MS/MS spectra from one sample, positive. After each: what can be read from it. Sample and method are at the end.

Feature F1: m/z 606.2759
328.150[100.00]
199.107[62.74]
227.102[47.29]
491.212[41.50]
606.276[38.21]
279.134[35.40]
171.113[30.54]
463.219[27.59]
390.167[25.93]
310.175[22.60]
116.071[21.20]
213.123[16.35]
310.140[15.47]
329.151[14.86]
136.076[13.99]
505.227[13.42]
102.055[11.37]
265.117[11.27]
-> Fragments with one fitting formula: 116.071 C5H10NO2+, 102.055 C4H8NO2+. It comes off at 187 s.

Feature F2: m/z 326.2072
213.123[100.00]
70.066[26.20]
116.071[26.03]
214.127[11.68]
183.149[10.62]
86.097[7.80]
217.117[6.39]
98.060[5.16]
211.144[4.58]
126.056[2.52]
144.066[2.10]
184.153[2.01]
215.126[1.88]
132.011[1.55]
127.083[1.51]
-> [M+H]+ of C16H27N3O4; a weak lead is Ile-Pro-Pro, CCC(C)C(N)C(=O)N1CCCC1C(=O)N1CCCC1C(=O)O or something close to it. It comes off at 67 s.
Candidates for C16H27N3O4 [M+H]+, with the chance of each: Ile-Pro-Pro, CCC(C)C(N)C(=O)N1CCCC1C(=O)N1CCCC1C(=O)O (0.34) | Leu-Pro-Pro, CC(C)CC(N)C(=O)N1CCCC1C(=O)N1CCCC1C(=O)O (0.30) | something else (0.36)
Peak assignments: m/z 70.066 C4H8N+ | m/z 86.097 C5H12N+ | m/z 98.060 C5H8NO+ | m/z 116.071 C5H10NO2+ | m/z 183.149 C10H19N2O+ | m/z 211.144 C11H19N2O2+ | m/z 213.123 C10H17N2O3+ | m/z 217.117 C9H17N2O4+

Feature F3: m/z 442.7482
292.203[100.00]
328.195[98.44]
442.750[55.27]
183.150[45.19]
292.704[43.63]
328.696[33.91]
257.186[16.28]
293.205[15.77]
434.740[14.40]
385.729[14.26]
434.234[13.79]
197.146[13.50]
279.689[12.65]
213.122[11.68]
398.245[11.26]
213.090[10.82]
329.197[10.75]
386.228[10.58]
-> No annotation. It comes off at 174 s.

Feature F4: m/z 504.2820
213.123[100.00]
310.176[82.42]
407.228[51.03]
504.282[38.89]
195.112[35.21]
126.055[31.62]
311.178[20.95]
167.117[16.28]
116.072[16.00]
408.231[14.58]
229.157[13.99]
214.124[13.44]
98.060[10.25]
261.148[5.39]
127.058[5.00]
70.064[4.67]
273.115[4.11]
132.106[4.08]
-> Likely O=C(O)C1CCCN1C(=O)C1CCCN1C(=O)C1CCCN1C(=O)C1CCCN1C(=O)C1CCCN1 or a close isomer (C25H37N5O6, [M+H]+). It comes off at 69 s.
Candidates for C25H37N5O6 [M+H]+, with the chance of each: O=C(O)C1CCCN1C(=O)C1CCCN1C(=O)C1CCCN1C(=O)C1CCCN1C(=O)C1CCCN1 (0.76) | something else (0.24)
Peak assignments: m/z 70.064 C4H8N+ | m/z 98.060 C5H8NO+ | m/z 126.055 C6H8NO2+ | m/z 167.117 C9H15N2O+ | m/z 195.112 C10H15N2O2+ | m/z 213.123 C10H17N2O3+ | m/z 229.157 C16H21O+ | m/z 261.148 C16H21O3+ | m/z 273.115 C17H13N4+ | m/z 310.176 C15H24N3O4+ | m/z 407.228 C20H31N4O5+ loss of C5H7NO | m/z 504.282 C25H38N5O6+ precursor

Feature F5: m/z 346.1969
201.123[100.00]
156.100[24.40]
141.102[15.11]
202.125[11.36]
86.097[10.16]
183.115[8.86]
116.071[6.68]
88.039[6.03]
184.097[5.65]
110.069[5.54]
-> Ion C15H28N3O6+, likely [M+H]+ of C15H27N3O6; structure open. It comes off at 152 s.
Candidates for C15H27N3O6 [M+H]+, with the chance of each: Asp-Ile-Val, CCC(C)C(NC(=O)C(N)CC(=O)O)C(=O)NC(C(=O)O)C(C)C (0.15) | Asp-Leu-Val, CC(C)CC(NC(=O)C(N)CC(=O)O)C(=O)NC(C(=O)O)C(C)C (0.12) | something else (0.73)
Peak assignments: m/z 86.097 C5H12N+ | m/z 88.039 C3H6NO2+ | m/z 116.071 C5H10NO2+ | m/z 141.102 C7H13N2O+ | m/z 156.100 C8H14NO2+ | m/z 183.115 C14H15+ | m/z 184.097 C9H14NO3+ | m/z 201.123 C9H17N2O3+

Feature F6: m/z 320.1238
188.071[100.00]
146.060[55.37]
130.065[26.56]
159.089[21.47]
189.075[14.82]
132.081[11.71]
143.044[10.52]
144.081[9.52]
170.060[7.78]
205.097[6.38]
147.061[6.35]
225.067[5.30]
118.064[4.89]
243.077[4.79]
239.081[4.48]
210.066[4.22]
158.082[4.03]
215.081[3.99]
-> [M+H]+ of C15H17N3O5; a weak lead is aspartyltryptophan, NC(CC(=O)O)C(=O)NC(Cc1c[nH]c2ccccc12)C(=O)O or something close to it. It comes off at 104 s.
Candidates for C15H17N3O5 [M+H]+, with the chance of each: aspartyltryptophan, NC(CC(=O)O)C(=O)NC(Cc1c[nH]c2ccccc12)C(=O)O (0.61) | NC(CC(=O)NC(Cc1c[nH]c2ccccc12)C(=O)O)C(=O)O (0.04) | something else (0.35)
Peak assignments: m/z 118.064 C8H8N+ | m/z 130.065 C9H8N+ | m/z 132.081 C9H10N+ | m/z 143.044 C5H7N2O3+ | m/z 144.081 C10H10N+ | m/z 146.060 C9H8NO+ | m/z 158.082 C7H12NO3+ | m/z 170.060 C11H8NO+ | m/z 188.071 C11H10NO2+ | m/z 205.097 C11H13N2O2+ | m/z 210.066 C12H8N3O+ | m/z 225.067 C13H9N2O2+ loss of C2H9NO3 | m/z 239.081 C14H11N2O2+ loss of CH7NO3 | m/z 243.077 C13H11N2O3+ loss of C2H7NO2

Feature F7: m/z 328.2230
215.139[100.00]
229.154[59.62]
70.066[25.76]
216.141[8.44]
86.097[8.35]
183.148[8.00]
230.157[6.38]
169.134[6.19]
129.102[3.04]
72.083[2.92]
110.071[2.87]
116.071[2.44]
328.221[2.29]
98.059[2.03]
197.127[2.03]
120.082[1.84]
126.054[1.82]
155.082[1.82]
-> [M+H]+ of C16H29N3O4; a weak lead is CCC(C)C(NC(=O)C1CCCN1C(=O)C(N)C(C)C)C(=O)O or something close to it. It comes off at 180 s.
Candidates for C16H29N3O4 [M+H]+, with the chance of each: CCC(C)C(NC(=O)C1CCCN1C(=O)C(N)C(C)C)C(=O)O (0.32) | Diprotin B, CC(C)CC(NC(=O)C1CCCN1C(=O)C(N)C(C)C)C(=O)O (0.21) | Ile-Pro-Val, CCC(C)C(N)C(=O)N1CCCC1C(=O)NC(C(=O)O)C(C)C (0.04) | something else (0.43)
Peak assignments: m/z 70.066 C4H8N+ | m/z 86.097 C5H12N+ | m/z 169.134 C9H17N2O+ | m/z 183.148 C10H19N2O+ | m/z 215.139 C10H19N2O3+ | m/z 229.154 C11H21N2O3+ loss of C5H9NO | m/z 328.221 C16H30N3O4+ precursor

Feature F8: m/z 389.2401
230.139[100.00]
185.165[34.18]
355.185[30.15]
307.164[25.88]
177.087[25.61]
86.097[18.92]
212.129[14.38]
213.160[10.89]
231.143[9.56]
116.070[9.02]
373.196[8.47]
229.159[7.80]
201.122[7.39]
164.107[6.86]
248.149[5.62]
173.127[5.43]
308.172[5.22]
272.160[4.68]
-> Fragments with one fitting formula: 116.070 C5H10NO2+, 86.097 C5H12N+. It comes off at 82 s.

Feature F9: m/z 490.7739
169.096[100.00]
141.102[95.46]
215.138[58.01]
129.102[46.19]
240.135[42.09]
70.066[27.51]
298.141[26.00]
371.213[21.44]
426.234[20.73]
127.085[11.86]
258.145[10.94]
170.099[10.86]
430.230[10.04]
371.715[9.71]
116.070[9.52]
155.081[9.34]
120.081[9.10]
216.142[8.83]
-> Fragments with one fitting formula: 120.081 C8H10N+, 116.070 C5H10NO2+, 70.066 C4H8N+. It comes off at 180 s.

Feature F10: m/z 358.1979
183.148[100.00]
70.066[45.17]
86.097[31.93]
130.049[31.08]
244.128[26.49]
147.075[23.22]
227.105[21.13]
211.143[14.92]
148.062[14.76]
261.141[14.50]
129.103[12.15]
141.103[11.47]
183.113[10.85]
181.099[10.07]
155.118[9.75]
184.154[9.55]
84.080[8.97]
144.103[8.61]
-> Best ion formula, uncertain: C16H28N3O6+. It comes off at 38 s.
Candidates for C16H27N3O6 [M+H]+, with the chance of each: Pro-Ile-Glu, CCC(C)C(NC(=O)C1CCCN1)C(=O)NC(CCC(=O)O)C(=O)O (0.20) | Ile-Pro-Glu, CCC(C)C(N)C(=O)N1CCCC1C(=O)NC(CCC(=O)O)C(=O)O (0.07) | Leu-Pro-Glu, CC(C)CC(N)C(=O)N1CCCC1C(=O)NC(CCC(=O)O)C(=O)O (0.05) | something else (0.68)
Peak assignments: m/z 70.066 C4H8N+ | m/z 84.080 C5H10N+ | m/z 86.097 C5H12N+ | m/z 129.103 C6H13N2O+ | m/z 130.049 C5H8NO3+ | m/z 141.103 C7H13N2O+ | m/z 147.075 C5H11N2O3+ | m/z 155.118 C8H15N2O+ | m/z 181.099 C14H13+ | m/z 183.113 C9H15N2O2+ | m/z 183.148 C10H19N2O+ | m/z 211.143 C11H19N2O2+ | m/z 244.128 C10H18N3O4+

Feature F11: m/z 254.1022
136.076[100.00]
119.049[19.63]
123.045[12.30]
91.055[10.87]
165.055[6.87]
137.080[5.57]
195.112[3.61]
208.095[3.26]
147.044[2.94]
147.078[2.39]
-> [M+H]+ of C12H15NO5; best candidate, uncertain: N-Lactoyl-tyrosine (N-Lac-Tyr), CC(O)C(=O)NC(Cc1ccc(O)cc1)C(=O)O. It comes off at 92 s.
Candidates for C12H15NO5 [M+H]+, with the chance of each: N-Lactoyl-tyrosine (N-Lac-Tyr), CC(O)C(=O)NC(Cc1ccc(O)cc1)C(=O)O (0.67) | something else (0.33)
Peak assignments: m/z 91.055 C7H7+ | m/z 119.049 C8H7O+ | m/z 123.045 C7H7O2+ | m/z 136.076 C8H10NO+ | m/z 165.055 C9H9O3+ loss of C3H7NO2

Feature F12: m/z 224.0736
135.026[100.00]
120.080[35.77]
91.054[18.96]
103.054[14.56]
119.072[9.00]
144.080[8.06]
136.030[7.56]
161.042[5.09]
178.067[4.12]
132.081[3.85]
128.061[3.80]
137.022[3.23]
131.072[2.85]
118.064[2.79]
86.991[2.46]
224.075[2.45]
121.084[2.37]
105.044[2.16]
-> [M+H]+ of C11H13NO2S; best candidate, uncertain: 2-benzyl-1,3-thiazolidine-4-carboxylic acid, O=C(O)C1CSC(Cc2ccccc2)N1. It comes off at 182 s.
Candidates for C11H13NO2S [M+H]+, with the chance of each: 2-benzyl-1,3-thiazolidine-4-carboxylic acid, O=C(O)C1CSC(Cc2ccccc2)N1 (0.66) | 2-(4-methylphenyl)-1,3-thiazolidine-4-carboxylic acid, Cc1ccc(C2NC(C(=O)O)CS2)cc1 (0.04) | something else (0.30)
Peak assignments: m/z 91.054 C7H7+ | m/z 103.054 C8H7+ | m/z 120.080 C8H10N+ | m/z 135.026 C8H7S+ loss of C3H7NO2 | m/z 144.080 C10H10N+ loss of CH4O2S | m/z 161.042 C10H9S+ loss of CH5NO2 | m/z 178.067 C10H12NS+ loss of CH2O2 | m/z 224.075 C11H14NO2S+ precursor

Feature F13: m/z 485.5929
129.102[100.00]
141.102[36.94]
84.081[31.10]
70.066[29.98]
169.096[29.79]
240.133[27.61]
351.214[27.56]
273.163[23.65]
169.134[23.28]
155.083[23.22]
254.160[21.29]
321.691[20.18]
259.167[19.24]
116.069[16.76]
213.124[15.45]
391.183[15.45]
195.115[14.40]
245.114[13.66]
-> Fragments with one fitting formula: 116.069 C5H10NO2+, 84.081 C5H10N+, 70.066 C4H8N+. It comes off at 180 s.

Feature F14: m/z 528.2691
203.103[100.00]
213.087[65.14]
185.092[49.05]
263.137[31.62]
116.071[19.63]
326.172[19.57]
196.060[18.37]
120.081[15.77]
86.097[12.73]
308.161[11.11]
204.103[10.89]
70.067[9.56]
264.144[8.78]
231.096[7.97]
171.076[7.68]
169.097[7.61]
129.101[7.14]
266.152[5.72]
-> Fragments with one fitting formula: 120.081 C8H10N+, 116.071 C5H10NO2+, 86.097 C5H12N+. It comes off at 175 s.

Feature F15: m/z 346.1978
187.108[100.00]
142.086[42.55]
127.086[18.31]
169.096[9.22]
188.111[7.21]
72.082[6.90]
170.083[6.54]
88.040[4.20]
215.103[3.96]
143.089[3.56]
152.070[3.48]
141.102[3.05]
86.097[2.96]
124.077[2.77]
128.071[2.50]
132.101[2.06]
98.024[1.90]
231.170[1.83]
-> [M+H]+ of C15H27N3O6; a weak lead is Asp-Val-Leu, CC(C)CC(NC(=O)C(NC(=O)C(N)CC(=O)O)C(C)C)C(=O)O or something close to it. It comes off at 171 s.
Candidates for C15H27N3O6 [M+H]+, with the chance of each: Asp-Val-Leu, CC(C)CC(NC(=O)C(NC(=O)C(N)CC(=O)O)C(C)C)C(=O)O (0.18) | Asp-Val-Ile, CCC(C)C(NC(=O)C(NC(=O)C(N)CC(=O)O)C(C)C)C(=O)O (0.08) | something else (0.74)
Peak assignments: m/z 72.082 C4H10N+ | m/z 88.040 C3H6NO2+ | m/z 127.086 C6H11N2O+ | m/z 142.086 C7H12NO2+ | m/z 169.096 C8H13N2O2+ | m/z 187.108 C8H15N2O3+

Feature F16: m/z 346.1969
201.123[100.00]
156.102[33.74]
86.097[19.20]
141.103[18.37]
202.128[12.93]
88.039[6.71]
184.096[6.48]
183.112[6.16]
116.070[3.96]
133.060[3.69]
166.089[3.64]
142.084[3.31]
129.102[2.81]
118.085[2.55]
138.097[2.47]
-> Ion C15H28N3O6+, likely [M+H]+ of C15H27N3O6; structure open. It comes off at 157 s.
Candidates for C15H27N3O6 [M+H]+, with the chance of each: Asp-Ile-Val, CCC(C)C(NC(=O)C(N)CC(=O)O)C(=O)NC(C(=O)O)C(C)C (0.15) | Asp-Leu-Val, CC(C)CC(NC(=O)C(N)CC(=O)O)C(=O)NC(C(=O)O)C(C)C (0.12) | something else (0.73)
Peak assignments: m/z 86.097 C5H12N+ | m/z 88.039 C3H6NO2+ | m/z 141.103 C7H13N2O+ | m/z 156.102 C8H14NO2+ | m/z 183.112 C9H15N2O2+ | m/z 184.096 C9H14NO3+ | m/z 201.123 C9H17N2O3+

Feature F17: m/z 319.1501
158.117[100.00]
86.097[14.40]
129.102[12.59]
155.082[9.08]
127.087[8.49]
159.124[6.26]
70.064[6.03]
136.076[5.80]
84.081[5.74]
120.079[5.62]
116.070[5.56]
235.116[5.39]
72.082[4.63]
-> Fragments with one fitting formula: 116.070 C5H10NO2+, 86.097 C5H12N+, 84.081 C5H10N+, 70.064 C4H8N+. Formula candidates: C13H23N2O7+, score 0.44. It comes off at 166 s.

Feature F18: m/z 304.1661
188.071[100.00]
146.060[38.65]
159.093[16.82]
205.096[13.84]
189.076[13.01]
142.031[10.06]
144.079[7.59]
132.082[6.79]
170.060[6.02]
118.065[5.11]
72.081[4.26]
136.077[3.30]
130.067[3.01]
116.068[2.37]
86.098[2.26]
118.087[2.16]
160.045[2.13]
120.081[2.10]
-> [M+H]+ of C16H21N3O3; a weak lead is Val-trp, CC(C)C(N)C(=O)NC(Cc1c[nH]c2ccccc12)C(=O)O or something close to it. It comes off at 172 s.
Candidates for C16H21N3O3 [M+H]+, with the chance of each: Val-trp, CC(C)C(N)C(=O)NC(Cc1c[nH]c2ccccc12)C(=O)O (0.62) | 2-(2-aminopentanoylamino)-3-(1H-indol-3-yl)propanoic acid, CCCC(N)C(=O)NC(Cc1c[nH]c2ccccc12)C(=O)O (0.07) | tryptophylvaline, CC(C)C(NC(=O)C(N)Cc1c[nH]c2ccccc12)C(=O)O (0.04) | something else (0.27)
Peak assignments: m/z 72.081 C4H10N+ | m/z 118.065 C8H8N+ | m/z 132.082 C9H10N+ | m/z 144.079 C10H10N+ | m/z 146.060 C9H8NO+ | m/z 159.093 C10H11N2+ | m/z 170.060 C11H8NO+ | m/z 188.071 C11H10NO2+ | m/z 205.096 C11H13N2O2+ loss of C5H9NO

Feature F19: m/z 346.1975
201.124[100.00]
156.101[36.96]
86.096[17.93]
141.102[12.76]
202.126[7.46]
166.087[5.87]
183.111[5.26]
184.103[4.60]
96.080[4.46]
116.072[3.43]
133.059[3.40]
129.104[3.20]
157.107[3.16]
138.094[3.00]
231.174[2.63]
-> Ion C15H28N3O6+, likely [M+H]+ of C15H27N3O6; structure open. It comes off at 154 s.
Candidates for C15H27N3O6 [M+H]+, with the chance of each: Asp-Ile-Val, CCC(C)C(NC(=O)C(N)CC(=O)O)C(=O)NC(C(=O)O)C(C)C (0.15) | Asp-Leu-Val, CC(C)CC(NC(=O)C(N)CC(=O)O)C(=O)NC(C(=O)O)C(C)C (0.12) | something else (0.73)
Peak assignments: m/z 86.096 C5H12N+ | m/z 96.080 C6H10N+ | m/z 141.102 C7H13N2O+ | m/z 156.101 C8H14NO2+ | m/z 166.087 C9H12NO2+ | m/z 183.111 C9H15N2O2+ | m/z 201.124 C9H17N2O3+

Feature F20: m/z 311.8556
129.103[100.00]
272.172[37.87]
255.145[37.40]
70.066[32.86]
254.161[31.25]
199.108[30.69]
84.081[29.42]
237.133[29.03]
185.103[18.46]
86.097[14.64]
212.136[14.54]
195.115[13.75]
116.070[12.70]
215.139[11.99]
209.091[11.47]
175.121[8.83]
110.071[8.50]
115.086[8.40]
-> Fragments with one fitting formula: 86.097 C5H12N+, 84.081 C5H10N+, 70.066 C4H8N+. It comes off at 175 s.

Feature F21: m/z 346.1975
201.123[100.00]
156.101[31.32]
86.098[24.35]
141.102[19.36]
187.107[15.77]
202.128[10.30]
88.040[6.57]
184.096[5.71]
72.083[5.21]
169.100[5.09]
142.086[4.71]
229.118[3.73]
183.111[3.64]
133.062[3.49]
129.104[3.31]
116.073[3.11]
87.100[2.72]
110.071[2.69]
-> [M+H]+ of C15H27N3O6; a weak lead is Asp-Leu-Val, CC(C)CC(NC(=O)C(N)CC(=O)O)C(=O)NC(C(=O)O)C(C)C or something close to it. It comes off at 159 s.
Candidates for C15H27N3O6 [M+H]+, with the chance of each: Asp-Leu-Val, CC(C)CC(NC(=O)C(N)CC(=O)O)C(=O)NC(C(=O)O)C(C)C (0.08) | Asp-Ile-Val, CCC(C)C(NC(=O)C(N)CC(=O)O)C(=O)NC(C(=O)O)C(C)C (0.07) | something else (0.85)
Peak assignments: m/z 86.098 C5H12N+ | m/z 88.040 C3H6NO2+ | m/z 141.102 C7H13N2O+ | m/z 142.086 C7H12NO2+ | m/z 156.101 C8H14NO2+ | m/z 169.100 C13H13+ | m/z 184.096 C9H14NO3+ | m/z 187.107 C8H15N2O3+ | m/z 201.123 C9H17N2O3+

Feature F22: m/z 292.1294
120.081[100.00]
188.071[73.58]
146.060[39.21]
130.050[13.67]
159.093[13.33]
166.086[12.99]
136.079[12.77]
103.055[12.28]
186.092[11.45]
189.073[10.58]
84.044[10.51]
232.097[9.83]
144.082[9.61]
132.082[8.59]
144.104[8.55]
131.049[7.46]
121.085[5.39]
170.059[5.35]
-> Best ion formula, uncertain: C14H18N3O4+. A better scan would help confirm this. It comes off at 84 s.
Candidates for C14H17N3O4 [M+H]+, with the chance of each: NC(CO)C(=O)NC(Cc1c[nH]c2ccccc12)C(=O)O (0.30) | Trp-Ser, NC(Cc1c[nH]c2ccccc12)C(=O)NC(CO)C(=O)O (0.03) | something else (0.67)
Peak assignments: m/z 84.044 C4H6NO+ | m/z 103.055 C8H7+ | m/z 120.081 C8H10N+ | m/z 130.050 C5H8NO3+ | m/z 131.049 C9H7O+ | m/z 132.082 C9H10N+ | m/z 146.060 C9H8NO+ | m/z 159.093 C10H11N2+ | m/z 166.086 C9H12NO2+ | m/z 170.059 C11H8NO+ | m/z 186.092 C12H12NO+ | m/z 188.071 C11H10NO2+ | m/z 232.097 C13H14NO3+ loss of CH4N2O

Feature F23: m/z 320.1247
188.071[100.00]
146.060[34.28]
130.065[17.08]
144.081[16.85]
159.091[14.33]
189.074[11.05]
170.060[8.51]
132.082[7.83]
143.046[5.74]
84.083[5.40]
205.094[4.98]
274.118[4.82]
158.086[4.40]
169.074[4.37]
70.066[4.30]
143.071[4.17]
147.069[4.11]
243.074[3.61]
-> [M+H]+ of C15H17N3O5; a weak lead is aspartyltryptophan, NC(CC(=O)O)C(=O)NC(Cc1c[nH]c2ccccc12)C(=O)O or something close to it. It comes off at 103 s.
Candidates for C15H17N3O5 [M+H]+, with the chance of each: aspartyltryptophan, NC(CC(=O)O)C(=O)NC(Cc1c[nH]c2ccccc12)C(=O)O (0.60) | NC(CC(=O)NC(Cc1c[nH]c2ccccc12)C(=O)O)C(=O)O (0.04) | something else (0.36)
Peak assignments: m/z 70.066 C4H8N+ | m/z 130.065 C9H8N+ | m/z 132.082 C9H10N+ | m/z 143.046 C5H7N2O3+ | m/z 143.071 C7H11O3+ | m/z 144.081 C10H10N+ | m/z 146.060 C9H8NO+ | m/z 159.091 C10H11N2+ | m/z 170.060 C11H8NO+ | m/z 188.071 C11H10NO2+ | m/z 274.118 C14H16N3O3+ loss of CH2O2

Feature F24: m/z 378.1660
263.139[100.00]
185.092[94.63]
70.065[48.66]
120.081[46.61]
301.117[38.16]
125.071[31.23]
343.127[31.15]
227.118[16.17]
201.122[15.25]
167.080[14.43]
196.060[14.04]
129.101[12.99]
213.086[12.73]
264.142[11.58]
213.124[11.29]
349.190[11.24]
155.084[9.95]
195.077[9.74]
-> [M+H]+ of C18H23N3O6; a weak lead is Asp-Pro-Phe, NC(CC(=O)O)C(=O)N1CCCC1C(=O)NC(Cc1ccccc1)C(=O)O or something close to it. It comes off at 182 s.
Candidates for C18H23N3O6 [M+H]+, with the chance of each: Asp-Pro-Phe, NC(CC(=O)O)C(=O)N1CCCC1C(=O)NC(Cc1ccccc1)C(=O)O (0.51) | something else (0.49)
Peak assignments: m/z 70.065 C4H8N+ | m/z 120.081 C8H10N+ | m/z 125.071 C6H9N2O+ | m/z 129.101 C6H13N2O+ | m/z 155.084 C12H11+ | m/z 167.080 C8H11N2O2+ | m/z 185.092 C8H13N2O3+ | m/z 195.077 C9H11N2O3+ | m/z 196.060 C9H10NO4+ | m/z 201.122 C9H17N2O3+ | m/z 213.086 C9H13N2O4+ | m/z 213.124 C10H17N2O3+ | m/z 227.118 C14H15N2O+ | m/z 263.139 C14H19N2O3+ | m/z 301.117 C16H17N2O4+ loss of C2H7NO2 | m/z 343.127 C18H19N2O5+ loss of H2O + NH3

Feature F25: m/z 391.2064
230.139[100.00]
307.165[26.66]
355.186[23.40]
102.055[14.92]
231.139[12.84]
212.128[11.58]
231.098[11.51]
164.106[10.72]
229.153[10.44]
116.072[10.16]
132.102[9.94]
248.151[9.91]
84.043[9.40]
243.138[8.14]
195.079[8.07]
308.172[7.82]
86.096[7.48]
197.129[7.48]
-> Ion C17H31N2O8+, likely [M+H]+ of C17H30N2O8; structure open. It comes off at 70 s.
Candidates for C17H30N2O8 [M+H]+, with the chance of each: CC(C)CC(NCC(=O)C(O)C(O)C(O)CO)C(=O)N1CCCC1C(=O)O (in silico) (0.15) | something else (0.85)
Peak assignments: m/z 84.043 C4H6NO+ | m/z 86.096 C5H12N+ | m/z 102.055 C4H8NO2+ | m/z 116.072 C5H10NO2+ | m/z 132.102 C6H14NO2+ | m/z 164.106 C10H14NO+ | m/z 195.079 C14H11O+ | m/z 197.129 C10H17N2O2+ | m/z 212.128 C11H18NO3+ | m/z 229.153 C11H21N2O3+ | m/z 230.139 C11H20NO4+ | m/z 231.098 C9H15N2O5+ | m/z 243.138 C16H19O2+ | m/z 307.165 C16H23N2O4+ loss of CH8O4 | m/z 308.172 C13H26NO7+ loss of C4H5NO | m/z 355.186 C17H27N2O6+ loss of 2 H2O

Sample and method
Source given for the study: food metagenome
Mass spectrometer: maXis
Study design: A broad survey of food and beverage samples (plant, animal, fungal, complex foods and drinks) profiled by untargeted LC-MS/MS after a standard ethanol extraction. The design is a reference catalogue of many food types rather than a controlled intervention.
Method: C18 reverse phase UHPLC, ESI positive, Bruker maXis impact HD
Extract: ethanol-water (19:1)
Setting: solid material, frozen
Material: Spleen_beef
Project: GFOP - Food - Beverage - Data set 1
